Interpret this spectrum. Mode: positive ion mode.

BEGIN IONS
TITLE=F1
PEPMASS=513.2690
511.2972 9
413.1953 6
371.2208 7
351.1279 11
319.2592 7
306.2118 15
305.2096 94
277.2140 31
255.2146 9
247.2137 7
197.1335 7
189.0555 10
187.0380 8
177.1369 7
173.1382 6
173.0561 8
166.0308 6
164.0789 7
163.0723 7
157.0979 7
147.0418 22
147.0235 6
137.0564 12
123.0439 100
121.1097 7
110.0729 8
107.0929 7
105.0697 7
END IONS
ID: Best ion formula, uncertain: C26H41O10+. Another ion of the same compound would help confirm this. Observed at 6.0 min.
Fragment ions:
m/z 105.0697 C8H9+
m/z 123.0439 C7H7O2+
m/z 187.0380 C11H7O3+
m/z 189.0555 C11H9O3+
m/z 197.1335 C15H17+
m/z 305.2096 C19H29O3+
m/z 351.1279 C14H23O10+ (C12H18 lost)
m/z 371.2208 C23H31O4+ (C3H10O6 lost)
m/z 413.1953 C24H29O6+ (C2H12O4 lost)

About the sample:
Sample origin: Mus musculus
Mass spectrometer: maXis
Preparation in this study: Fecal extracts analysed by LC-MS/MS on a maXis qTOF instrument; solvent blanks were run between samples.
Material: feces
Treatment: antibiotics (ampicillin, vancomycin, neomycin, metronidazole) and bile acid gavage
Time: week 2, t=0
Method: maXis qTOF, LC-MS/MS
Study: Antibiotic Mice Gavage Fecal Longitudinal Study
Tags: Bile Acids, Gavage Mice, Fecal Longitudinal
MassIVE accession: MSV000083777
